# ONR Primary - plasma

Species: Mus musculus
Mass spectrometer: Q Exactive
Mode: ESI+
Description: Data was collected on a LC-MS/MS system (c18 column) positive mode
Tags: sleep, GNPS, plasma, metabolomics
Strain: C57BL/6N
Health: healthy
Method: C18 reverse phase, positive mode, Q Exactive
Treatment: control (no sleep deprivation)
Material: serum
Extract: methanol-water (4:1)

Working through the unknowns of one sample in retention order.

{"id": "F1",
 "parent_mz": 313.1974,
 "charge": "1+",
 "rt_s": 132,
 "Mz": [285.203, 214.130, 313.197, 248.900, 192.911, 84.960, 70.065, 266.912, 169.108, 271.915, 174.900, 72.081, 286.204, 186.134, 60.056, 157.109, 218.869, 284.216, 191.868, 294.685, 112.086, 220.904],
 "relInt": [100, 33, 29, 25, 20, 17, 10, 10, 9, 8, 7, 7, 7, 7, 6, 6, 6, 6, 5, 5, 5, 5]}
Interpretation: Neutral losses: CO to 285.203. By mass alone: 169.108 C7H13N4O+, 72.081 C4H10N+, 70.065 C4H8N+.

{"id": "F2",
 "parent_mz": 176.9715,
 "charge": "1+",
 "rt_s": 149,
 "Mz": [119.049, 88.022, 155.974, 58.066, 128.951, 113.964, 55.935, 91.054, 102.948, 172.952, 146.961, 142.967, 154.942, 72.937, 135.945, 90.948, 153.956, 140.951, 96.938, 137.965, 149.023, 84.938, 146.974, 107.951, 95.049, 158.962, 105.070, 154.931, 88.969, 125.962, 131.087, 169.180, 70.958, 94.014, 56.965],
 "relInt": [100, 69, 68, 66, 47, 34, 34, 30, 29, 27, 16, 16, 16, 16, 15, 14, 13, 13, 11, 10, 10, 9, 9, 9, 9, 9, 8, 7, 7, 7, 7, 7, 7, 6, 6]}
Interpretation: Likely inorganic or metal-containing ion.

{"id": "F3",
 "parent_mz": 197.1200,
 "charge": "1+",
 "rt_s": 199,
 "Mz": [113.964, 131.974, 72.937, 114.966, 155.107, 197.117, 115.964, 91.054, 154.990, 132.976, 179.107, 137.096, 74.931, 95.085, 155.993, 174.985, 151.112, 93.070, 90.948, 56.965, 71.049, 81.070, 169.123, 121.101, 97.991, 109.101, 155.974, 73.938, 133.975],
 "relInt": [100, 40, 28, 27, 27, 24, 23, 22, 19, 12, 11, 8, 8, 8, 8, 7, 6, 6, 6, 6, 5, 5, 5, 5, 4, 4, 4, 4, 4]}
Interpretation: No confident match or formula.

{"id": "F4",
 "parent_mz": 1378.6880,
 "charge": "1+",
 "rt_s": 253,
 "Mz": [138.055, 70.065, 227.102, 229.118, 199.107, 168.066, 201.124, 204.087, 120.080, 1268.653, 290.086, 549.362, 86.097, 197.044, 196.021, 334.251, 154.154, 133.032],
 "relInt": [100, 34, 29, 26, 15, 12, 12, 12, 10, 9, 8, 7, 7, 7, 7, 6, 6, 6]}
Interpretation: By mass alone: 168.066 C8H10NO3+, 138.055 C7H8NO2+, 120.080 C8H10N+, 86.097 C5H12N+, 70.065 C4H8N+. Often a marker: 70.065 (proline immonium); isomers are possible.

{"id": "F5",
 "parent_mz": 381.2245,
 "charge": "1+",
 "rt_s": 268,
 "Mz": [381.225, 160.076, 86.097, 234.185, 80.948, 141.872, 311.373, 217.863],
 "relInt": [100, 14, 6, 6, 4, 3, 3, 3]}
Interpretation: By mass alone: 86.097 C5H12N+. Often a marker: 86.097 (leucine or isoleucine immonium); isomers are possible.

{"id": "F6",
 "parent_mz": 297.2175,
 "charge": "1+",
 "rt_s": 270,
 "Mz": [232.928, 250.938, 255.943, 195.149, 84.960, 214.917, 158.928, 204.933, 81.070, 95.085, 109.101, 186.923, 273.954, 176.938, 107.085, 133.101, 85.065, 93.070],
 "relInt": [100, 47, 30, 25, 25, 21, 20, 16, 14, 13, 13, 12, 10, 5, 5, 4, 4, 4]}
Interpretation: By mass alone: 109.101 C8H13+, 95.085 C7H11+, 81.070 C6H9+.

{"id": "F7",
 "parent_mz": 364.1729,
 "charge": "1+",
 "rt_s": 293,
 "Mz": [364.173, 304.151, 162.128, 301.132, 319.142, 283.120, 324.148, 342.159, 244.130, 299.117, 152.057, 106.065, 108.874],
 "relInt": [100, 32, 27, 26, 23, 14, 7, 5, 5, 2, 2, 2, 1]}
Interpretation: Tentative composition C17H27NNaO6+.

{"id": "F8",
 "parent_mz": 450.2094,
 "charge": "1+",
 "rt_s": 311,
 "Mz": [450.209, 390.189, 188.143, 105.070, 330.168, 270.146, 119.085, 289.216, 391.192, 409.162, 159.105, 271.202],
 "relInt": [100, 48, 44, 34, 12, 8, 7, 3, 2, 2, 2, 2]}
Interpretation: Neutral losses: C2H4O2 to 390.189, C6H12O6 to 270.146. By mass alone: 119.085 C9H11+, 105.070 C8H9+.
